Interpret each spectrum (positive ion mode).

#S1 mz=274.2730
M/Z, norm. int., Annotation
102.087, 23, 
106.055, 11, 
106.087, 55, C4H12NO2+
107.096, 10, 
125.015, 8, 
147.076, 8, 
199.013, 9, 
199.072, 10, 
200.969, 10, 
208.948, 8, 
212.198, 8, 
212.240, 27, 
226.821, 7, 
230.236, 17, 
231.251, 15, 
256.264, 187, C16H34NO+ loss of H2O
257.264, 21, 
258.238, 8, 
258.271, 13, 
274.272, 1000, C16H36NO2+ (precursor)
What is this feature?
Ion formula C16H36NO2+; adduct and structure open. This scan alone may not settle the call. tR 283 s.
Possible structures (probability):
  Palmitic acid, CCCCCCCCCCCCCCCC(=O)O as [M+NH4]+, p=30%
  Lauryldiethanolamine, CCCCCCCCCCCCN(CCO)CCO as [M+H]+, p=5%
  not listed, p=65%

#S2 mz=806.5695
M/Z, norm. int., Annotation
146.981, 685, 
164.993, 29, 
184.073, 1000, C5H15NO4P+
185.076, 108, 
208.001, 28, 
265.256, 26, 
270.976, 38, 
443.255, 22, 
467.260, 38, 
603.511, 41, 
605.401, 22, 
605.554, 136, C39H73O4+
606.554, 27, 
625.513, 62, 
626.512, 29, 
626.587, 51, C42H76NO2+
626.636, 20, 
627.407, 36, 
627.529, 255, 
628.513, 31, 
749.409, 21, 
749.477, 33, 
750.461, 23, 
750.547, 39, 
751.377, 21, 
751.457, 64, 
751.527, 201, C43H76O8P+ loss of C3H5N
752.500, 24, 
752.544, 23, 
Best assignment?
Ion C46H81NO8P+, likely [M+H]+ of C46H80NO8P; structure open. Class: Glycerophospholipids. tR 464 s.

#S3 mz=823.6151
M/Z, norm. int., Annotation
146.982, 228, 
184.074, 1000, 
185.078, 157, 
192.004, 40, 
200.954, 73, 
222.016, 40, C6H9NO6P+
226.951, 79, 
300.874, 44, 
478.874, 38, 
605.538, 42, 
626.528, 44, C37H73NO4P+
627.482, 44, 
627.555, 46, 
638.550, 44, 
640.565, 64, C42H74NO3+
641.545, 43, 
654.539, 64, 
763.579, 41, C42H84O9P+ loss of CH4N2O
764.528, 43, 
764.595, 79, 
810.599, 65, 
Best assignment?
A weak lead: PS 37:0, C43H84NO10P, [M+NH4]+. tR 473 s.

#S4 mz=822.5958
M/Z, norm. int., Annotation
119.082, 53, 
135.004, 86, 
146.983, 398, C4H4O4P+
164.993, 110, C4H6O5P+
184.072, 1000, C5H15NO4P+
185.072, 87, 
222.030, 65, C10H9NO3P+
226.950, 117, 
326.896, 53, 
352.901, 58, 
438.185, 54, 
617.545, 63, 
627.509, 68, 
638.589, 104, C43H76NO2+
639.530, 76, 
639.588, 71, 
640.539, 52, 
640.596, 49, 
641.549, 49, C42H73O4+
650.579, 58, 
683.578, 50, 
764.503, 96, 
769.511, 49, 
776.589, 63, C46H83NO6P+ loss of CH2O2
777.547, 74, C45H78O8P+ loss of C2H7N
810.589, 114, 
811.602, 69, 
Which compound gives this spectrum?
Tentative composition C47H85NO8P+. tR 485 s.

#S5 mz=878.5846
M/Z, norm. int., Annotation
109.105, 57, 
146.982, 1000, C2H5NaO4P+
181.096, 49, 
184.071, 84, 
200.955, 73, C4H3NaO6P+
216.922, 75, 
226.952, 55, 
264.263, 69, 
404.905, 90, 
467.250, 95, 
502.256, 75, 
504.359, 52, 
540.707, 56, 
603.537, 99, C39H71O4+
605.295, 55, 
605.534, 159, 
606.529, 92, 
625.517, 64, 
626.491, 65, 
627.410, 72, 
627.525, 432, 
628.538, 333, 
629.530, 156, 
749.517, 61, 
750.553, 53, 
751.445, 138, C39H69NaO10P+
751.510, 438, 
752.454, 83, 
752.512, 221, 
753.539, 136, 
810.601, 974, 
811.471, 112, 
811.605, 488, 
812.576, 119, 
812.637, 93, 
813.585, 59, 
Annotation?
Tentative composition C47H86NNaO10P+. Another ion of the same compound would help confirm this. tR 487 s.

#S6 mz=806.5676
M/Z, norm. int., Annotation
109.092, 24, 
146.981, 811, 
164.988, 43, 
184.072, 1000, C5H15NO4P+
185.074, 87, 
198.090, 21, 
200.958, 29, 
265.245, 41, 
267.255, 25, 
467.251, 60, 
526.265, 21, 
603.532, 37, 
605.452, 24, 
605.547, 248, 
606.552, 37, 
621.487, 58, 
622.496, 49, 
625.373, 22, 
625.462, 24, 
625.511, 94, 
625.556, 28, 
626.519, 54, 
626.595, 22, 
627.413, 24, 
627.535, 426, C41H71O4+
628.504, 51, 
628.545, 65, 
749.520, 38, 
750.516, 27, 
750.572, 62, C44H81NO6P+ loss of C2O2
751.401, 36, 
751.520, 256, C43H76O8P+ loss of C3H5N
752.486, 30, 
752.531, 42, C46H75NO5P+ loss of 3 H2O
Best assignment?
A weak lead: PC 38:6, C46H80NO8P, [M+H]+. tR 488 s.

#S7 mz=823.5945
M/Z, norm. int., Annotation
146.982, 501, 
158.969, 62, CH4O7P+
164.992, 129, 
184.012, 56, 
184.071, 1000, C5H15NO4P+
216.911, 60, 
226.947, 157, 
244.975, 62, 
283.040, 57, 
605.547, 122, 
627.512, 123, 
631.586, 65, 
640.595, 56, 
652.605, 85, C44H78NO2+
673.535, 59, 
683.585, 60, 
751.511, 56, 
763.604, 96, 
775.529, 66, 
777.550, 61, C44H78N2O7P+ loss of C2H6O
810.548, 57, 
811.611, 75, 
What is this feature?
Ion C46H84N2O8P+, likely [M+NH4]+ of C46H80NO8P; structure open. tR 508 s.

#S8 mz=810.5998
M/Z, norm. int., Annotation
109.100, 23, 
125.005, 31, 
146.981, 818, 
147.984, 30, 
164.994, 40, 
184.073, 1000, C5H15NO4P+
185.076, 40, 
200.951, 33, 
207.998, 89, C5H7NO6P+
265.250, 32, 
467.256, 45, C25H40O6P+
469.273, 22, 
605.547, 205, 
606.549, 83, 
625.508, 26, 
626.545, 28, 
626.584, 28, 
627.531, 340, 
628.538, 146, 
629.540, 45, 
751.524, 256, C43H76O8P+ loss of C3H9N
752.530, 123, 
753.536, 49, C43H78O8P+ loss of C3H7N
810.597, 282, C46H85NO8P+ (precursor)
Annotation?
Tentative composition C46H85NO8P+. Class: Glycerophospholipids. This scan alone may not settle the call. tR 516 s.

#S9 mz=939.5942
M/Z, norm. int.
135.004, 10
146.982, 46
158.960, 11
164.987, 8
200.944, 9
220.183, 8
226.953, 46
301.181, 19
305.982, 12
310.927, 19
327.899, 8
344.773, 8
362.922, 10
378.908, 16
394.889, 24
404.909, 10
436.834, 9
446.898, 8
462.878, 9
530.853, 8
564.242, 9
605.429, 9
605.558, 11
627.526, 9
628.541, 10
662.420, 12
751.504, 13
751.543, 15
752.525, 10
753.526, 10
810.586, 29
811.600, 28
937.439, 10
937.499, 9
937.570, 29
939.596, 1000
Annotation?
Tentative composition C51H88O13P+. This scan alone may not settle the call. tR 518 s.

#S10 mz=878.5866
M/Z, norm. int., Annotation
146.982, 1000, C2H5NaO4P+
158.962, 52, 
164.975, 42, 
200.952, 205, 
216.923, 88, 
226.952, 170, 
265.247, 43, 
336.926, 55, 
368.882, 106, 
404.903, 47, 
504.341, 44, 
506.355, 51, 
597.452, 47, 
603.551, 46, 
605.495, 59, 
605.550, 166, 
606.550, 92, 
627.510, 229, 
628.474, 63, 
628.533, 208, 
629.526, 61, 
629.564, 47, 
749.504, 47, 
751.305, 42, 
751.530, 384, 
752.523, 287, 
753.518, 67, 
753.605, 45, 
809.582, 80, 
810.487, 114, 
810.604, 609, 
811.479, 45, 
811.557, 232, 
811.605, 439, 
812.554, 78, 
812.607, 89, 
Which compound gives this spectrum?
Tentative composition C47H86NNaO10P+. Another ion of the same compound would help confirm this. tR 520 s.

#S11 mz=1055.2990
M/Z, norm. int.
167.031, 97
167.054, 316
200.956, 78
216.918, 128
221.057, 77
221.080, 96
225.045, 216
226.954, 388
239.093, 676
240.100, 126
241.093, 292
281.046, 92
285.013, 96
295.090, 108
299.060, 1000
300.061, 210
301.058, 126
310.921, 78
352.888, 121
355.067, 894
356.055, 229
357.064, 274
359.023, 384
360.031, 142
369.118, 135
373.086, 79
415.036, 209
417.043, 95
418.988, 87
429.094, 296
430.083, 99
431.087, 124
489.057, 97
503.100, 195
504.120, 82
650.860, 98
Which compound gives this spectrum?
Likely siloxane background ion. tR 541 s.

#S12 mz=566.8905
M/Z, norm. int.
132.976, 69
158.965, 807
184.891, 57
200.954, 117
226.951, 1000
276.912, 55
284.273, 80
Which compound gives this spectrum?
Likely inorganic or metal-containing ion. tR 541 s.

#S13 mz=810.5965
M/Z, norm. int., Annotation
146.981, 1000, 
147.991, 26, 
149.136, 27, 
158.968, 29, 
164.992, 129, 
184.072, 790, C5H15NO4P+
200.952, 282, 
207.998, 58, 
216.924, 58, 
218.916, 31, 
226.926, 55, 
226.954, 115, 
265.253, 46, C18H33O+
267.264, 31, 
268.934, 26, 
270.976, 54, 
336.927, 85, 
352.903, 38, 
404.921, 42, 
420.886, 46, 
467.248, 36, 
604.525, 27, 
605.523, 124, C35H74O5P+
605.557, 241, C36H78O4P+
606.551, 187, 
607.539, 29, 
625.522, 36, 
627.428, 50, 
627.533, 487, C41H71O4+
628.537, 172, 
629.538, 48, 
749.508, 27, 
750.537, 44, C43H77NO7P+ loss of C3H8O
751.522, 308, C43H76O8P+ loss of C3H9N
752.535, 129, 
810.606, 279, C46H85NO8P+ (precursor)
Best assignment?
Tentative composition C46H85NO8P+. Class: Glycerophospholipids. This scan alone may not settle the call. tR 548 s.

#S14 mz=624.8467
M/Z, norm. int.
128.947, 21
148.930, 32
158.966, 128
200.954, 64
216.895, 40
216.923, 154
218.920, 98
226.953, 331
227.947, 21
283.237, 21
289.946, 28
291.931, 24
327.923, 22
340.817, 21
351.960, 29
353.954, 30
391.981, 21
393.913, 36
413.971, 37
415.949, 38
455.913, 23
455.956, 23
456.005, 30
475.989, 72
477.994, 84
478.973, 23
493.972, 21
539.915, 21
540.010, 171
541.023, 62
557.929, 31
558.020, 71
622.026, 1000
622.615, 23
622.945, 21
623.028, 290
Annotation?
Likely inorganic or metal-containing ion. This scan alone may not settle the call. tR 552 s.

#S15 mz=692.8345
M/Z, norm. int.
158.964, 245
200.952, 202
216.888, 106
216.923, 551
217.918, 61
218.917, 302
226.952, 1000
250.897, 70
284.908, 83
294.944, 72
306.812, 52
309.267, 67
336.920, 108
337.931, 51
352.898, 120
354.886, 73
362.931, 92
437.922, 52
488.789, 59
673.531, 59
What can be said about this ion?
Likely inorganic or metal-containing ion. tR 552 s.

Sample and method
Mass spectrometer: maXis
Method: positive mode LC-MS/MS, maXis
Run type: blank
Dataset: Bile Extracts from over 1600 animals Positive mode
